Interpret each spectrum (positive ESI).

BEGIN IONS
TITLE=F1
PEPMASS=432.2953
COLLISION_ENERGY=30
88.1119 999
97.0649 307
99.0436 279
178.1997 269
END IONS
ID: Best ion formula, uncertain: C22H42NO7+. The spectrum may be mixed. Eluted at 268 s.
Peak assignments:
  99.0436 C5H7O2+
  97.0649 C6H9O+
  88.1119 C5H14N+

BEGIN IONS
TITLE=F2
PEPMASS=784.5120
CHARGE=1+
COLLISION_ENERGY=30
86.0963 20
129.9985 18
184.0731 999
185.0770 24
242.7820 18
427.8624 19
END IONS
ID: A weak lead: PC 34:5;O2, C42H74NO10P, [M+H]+. Eluted at 265 s.
Peak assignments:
  184.0731 C5H15NO4P+

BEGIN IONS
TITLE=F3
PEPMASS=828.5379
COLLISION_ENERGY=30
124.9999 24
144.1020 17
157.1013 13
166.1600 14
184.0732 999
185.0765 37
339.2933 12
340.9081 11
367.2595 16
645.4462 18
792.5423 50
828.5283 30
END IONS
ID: Likely formula C44H78NO11P ([M+H]+, ion C44H79NO11P+). Eluted at 269 s.
Peak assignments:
  828.5283 C44H79NO11P+ precursor
  184.0732 C5H15NO4P+
Ranked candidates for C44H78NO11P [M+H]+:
  CCCCCC=CCC1C(=CC2OC2CCCC(=O)OC(COC(=O)CCCCCCCCCCCCCCC)COP(=O)([O-])OCC[N+](C)(C)C)C(=O)CC1O, p=0.41
  CCCCCCC=CCCCCCCCC(=O)OCC(COP(=O)([O-])OCC[N+](C)(C)C)OC(=O)CCCC=CCC1C(=O)CC(O)C1C=CC(O)CCCCC, p=0.03
  something else, p=0.56

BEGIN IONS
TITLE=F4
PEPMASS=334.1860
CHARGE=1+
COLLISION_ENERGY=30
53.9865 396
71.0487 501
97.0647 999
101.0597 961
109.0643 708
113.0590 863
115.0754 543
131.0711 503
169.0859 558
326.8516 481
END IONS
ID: Likely formula C15H24O7 ([M+NH4]+, ion C15H28NO7+). Eluted at 267 s.
Peak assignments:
  169.0859 C9H13O3+
  115.0754 C6H11O2+
  113.0590 C6H9O2+
  109.0643 C7H9O+
  101.0597 C5H9O2+
  97.0647 C6H9O+
  71.0487 C4H7O+

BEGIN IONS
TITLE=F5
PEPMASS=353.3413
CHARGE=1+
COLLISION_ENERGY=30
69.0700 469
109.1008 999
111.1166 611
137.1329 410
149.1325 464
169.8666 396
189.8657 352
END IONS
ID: A weak lead: FA 23:1, C23H44O2, [M+H]+. The spectrum may be mixed. Eluted at 265 s.
Peak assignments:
  149.1325 C11H17+
  137.1329 C10H17+
  111.1166 C8H15+
  109.1008 C8H13+
  69.0700 C5H9+

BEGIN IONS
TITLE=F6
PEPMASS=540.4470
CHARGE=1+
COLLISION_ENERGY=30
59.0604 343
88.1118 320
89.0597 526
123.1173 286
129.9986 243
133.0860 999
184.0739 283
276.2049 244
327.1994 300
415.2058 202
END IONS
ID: Best ion formula, uncertain: C28H62NO8+. The spectrum may be mixed. Eluted at 265 s.
Peak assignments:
  123.1173 C9H15+

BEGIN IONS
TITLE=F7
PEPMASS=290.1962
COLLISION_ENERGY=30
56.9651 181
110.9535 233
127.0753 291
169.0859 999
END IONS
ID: Best ion formula, uncertain: C14H28NO5+. A better scan would help confirm this. Some main peaks are unassigned, so the spectrum may be mixed. The spectrum may be mixed. Eluted at 267 s.

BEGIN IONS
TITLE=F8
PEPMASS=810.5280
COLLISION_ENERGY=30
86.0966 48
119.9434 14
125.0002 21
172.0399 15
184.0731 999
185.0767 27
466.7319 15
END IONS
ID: Likely formula C44H76NO10P ([M+H]+, ion C44H77NO10P+). Class: Glycerophospholipids. Eluted at 268 s.
Peak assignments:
  184.0731 C5H15NO4P+
  86.0966 C5H12N+
Ranked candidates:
  CCCCCCCCCCCCCCCC(=O)OCC(COP(=O)([O-])OCC[N+](C)(C)C)OC(=O)CCCC=CCC1C=CC(=O)C1=CC1OC1CCCCC as [M+H]+, p=0.04
  CCCCCC=CC=CC(=O)CCCCCCCC(=O)OC(COC(=O)CCCCCCCCc1oc(CCC)c(C)c1C)COP(=O)(O)OCC[N+](C)(C)C as [M+H]+, p=0.03
  CCC=CCC(O)C=CC=CCCCCCCCC(=O)OC(COC(=O)CCCCCCCCc1oc(CCC)c(C)c1C)COP(=O)(O)OCC[N+](C)(C)C as [M+H]+, p=0.03
  CCC=CCC(O)C=CC=CCCCCCCCC(=O)OCC(COP(=O)(O)OCC[N+](C)(C)C)OC(=O)CCCCCCCCc1oc(CCC)c(C)c1C as [M+H]+, p=0.03
  something else, p=0.87

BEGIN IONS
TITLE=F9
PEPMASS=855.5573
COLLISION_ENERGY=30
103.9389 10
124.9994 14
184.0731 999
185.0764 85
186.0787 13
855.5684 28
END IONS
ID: Best ion formula, uncertain: C46H81NO11P+. What was isolated is the M+1 isotope of that ion. Eluted at 269 s.

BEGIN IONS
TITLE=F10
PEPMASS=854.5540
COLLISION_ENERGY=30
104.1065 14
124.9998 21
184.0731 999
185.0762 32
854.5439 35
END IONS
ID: Best ion formula, uncertain: C46H81NO11P+. Eluted at 269 s.
Peak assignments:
  854.5439 C46H81NO11P+ precursor
  184.0731 C5H15NO4P+

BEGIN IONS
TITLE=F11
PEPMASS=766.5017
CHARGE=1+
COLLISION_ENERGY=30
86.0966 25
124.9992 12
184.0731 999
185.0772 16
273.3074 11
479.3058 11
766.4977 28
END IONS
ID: A weak lead: PC 34:6;O, C42H72NO9P, [M+H]+. Eluted at 266 s.
Peak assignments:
  766.4977 C42H73NO9P+ precursor
  184.0731 C5H15NO4P+

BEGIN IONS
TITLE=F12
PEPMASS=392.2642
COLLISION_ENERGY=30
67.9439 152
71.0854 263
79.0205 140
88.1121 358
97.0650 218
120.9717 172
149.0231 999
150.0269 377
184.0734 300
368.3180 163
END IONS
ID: Best ion formula, uncertain: C19H38NO7+. This ion alone may not settle the call. The spectrum may be mixed. Eluted at 268 s.
Peak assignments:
  184.0734 C9H12O4+•
  149.0231 C8H5O3+
  97.0650 C6H9O+
  88.1121 C5H14N+
  71.0854 C5H11+

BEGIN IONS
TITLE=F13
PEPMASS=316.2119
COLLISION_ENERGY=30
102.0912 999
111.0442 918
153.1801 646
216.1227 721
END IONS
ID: Best ion formula, uncertain: C16H30NO5+. The spectrum may be mixed. Eluted at 266 s.
Peak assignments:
  216.1227 C10H18NO4+
  111.0442 C6H7O2+
  102.0912 C5H12NO+
Ranked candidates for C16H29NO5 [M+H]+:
  COC(=O)CCC(=O)OCCN1C(C)(C)CC(O)CC1(C)C, p=0.18
  something else, p=0.82

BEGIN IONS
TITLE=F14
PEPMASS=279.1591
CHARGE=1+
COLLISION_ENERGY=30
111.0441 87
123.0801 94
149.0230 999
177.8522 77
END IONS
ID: Likely formula C16H22O4 ([M+H]+, ion C16H23O4+). The spectrum may be mixed. Eluted at 268 s.
Peak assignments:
  149.0230 C8H5O3+
  123.0801 C8H11O+
  111.0441 C6H7O2+
Ranked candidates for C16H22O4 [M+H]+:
  Dibutyl phthalate, CCCCOC(=O)c1ccccc1C(=O)OCCCC, p=0.26
  something else, p=0.74

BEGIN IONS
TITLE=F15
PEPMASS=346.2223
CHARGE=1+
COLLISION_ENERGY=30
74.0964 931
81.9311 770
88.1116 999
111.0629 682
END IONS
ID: Ion formula C17H32NO6+; adduct and structure open. A better scan would help confirm this. Eluted at 267 s.
Peak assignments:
  88.1116 C5H14N+
  74.0964 C4H12N+

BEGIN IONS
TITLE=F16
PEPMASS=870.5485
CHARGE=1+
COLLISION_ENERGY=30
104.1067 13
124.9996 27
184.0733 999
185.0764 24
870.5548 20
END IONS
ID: Best ion formula, uncertain: C46H81NO12P+. Eluted at 267 s.
Peak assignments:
  870.5548 C46H81NO12P+ precursor
  184.0733 C5H15NO4P+
Ranked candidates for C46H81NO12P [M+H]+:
  CCCCCC(O)C=CC1C(=O)CC(O)C1CCCCCCC(=O)OCC(COP(=O)(O)OCC[N+](C)(C)C)OC(=O)CCCCCCCCc1oc(CCC)c(C)c1C, p=0.06
  CCCCCC(O)C=CC1C(=O)CC(O)C1CCCCCCC(=O)OC(COC(=O)CCCCCCCCc1oc(CCC)c(C)c1C)COP(=O)(O)OCC[N+](C)(C)C, p=0.06
  something else, p=0.88

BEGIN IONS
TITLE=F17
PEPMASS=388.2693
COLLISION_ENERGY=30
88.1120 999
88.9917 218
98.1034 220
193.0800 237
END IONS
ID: Best ion formula, uncertain: C20H38NO6+. A better scan would help confirm this. The spectrum may be mixed. Eluted at 265 s.
Peak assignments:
  88.1120 C5H14N+

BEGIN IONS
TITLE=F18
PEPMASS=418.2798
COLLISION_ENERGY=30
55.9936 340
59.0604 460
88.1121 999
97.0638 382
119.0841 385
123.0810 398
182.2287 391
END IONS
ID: Ion formula C21H40NO7+; adduct and structure open. A better scan would help confirm this. The spectrum may be mixed. Eluted at 266 s.
Peak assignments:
  123.0810 C8H11O+
  97.0638 C6H9O+
  88.1121 C5H14N+

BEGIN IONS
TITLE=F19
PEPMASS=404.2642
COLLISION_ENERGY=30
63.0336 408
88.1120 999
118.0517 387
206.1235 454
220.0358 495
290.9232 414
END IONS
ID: Best ion formula, uncertain: C20H38NO7+. A better scan would help confirm this. Some main peaks are unassigned, so the spectrum may be mixed. Eluted at 269 s.

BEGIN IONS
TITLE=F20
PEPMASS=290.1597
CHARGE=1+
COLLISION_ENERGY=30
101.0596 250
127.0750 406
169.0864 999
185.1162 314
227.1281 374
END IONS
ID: Likely formula C13H20O6 ([M+NH4]+, ion C13H24NO6+). Eluted at 265 s.
Peak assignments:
  227.1281 C12H19O4+ loss of CH5NO2
  185.1162 C10H17O3+
  169.0864 C9H13O3+
  127.0750 C7H11O2+
  101.0596 C5H9O2+

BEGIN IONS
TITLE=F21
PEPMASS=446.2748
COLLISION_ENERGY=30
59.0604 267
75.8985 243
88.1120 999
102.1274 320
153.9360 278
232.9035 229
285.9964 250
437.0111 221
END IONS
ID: Low-mass fragments fit 102.1274 C6H16N+, 88.1120 C5H14N+, 59.0604 C2H7N2+. Formula: undetermined. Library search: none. The spectrum may be mixed. Eluted at 265 s.

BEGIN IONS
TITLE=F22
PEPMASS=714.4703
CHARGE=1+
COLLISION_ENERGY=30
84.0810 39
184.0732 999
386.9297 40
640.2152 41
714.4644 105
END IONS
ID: Probably PS O-32:4, C38H68NO9P, as [M+H]+. Eluted at 265 s.
Peak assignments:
  714.4644 C38H69NO9P+ precursor
  184.0732 C5H15NO4P+

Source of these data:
Source: Caenorhabditis elegans
Instrument: Thermo Orbitrap ID-X Tribrid
Run details: genotype: wild type; method: positive mode lipidomics, C18; time: day 1 adult; medium: NGM plates with OP50, 51 mM NaCl; material: whole worms (day 1 adults); sample source: C.Elegans tissue
Data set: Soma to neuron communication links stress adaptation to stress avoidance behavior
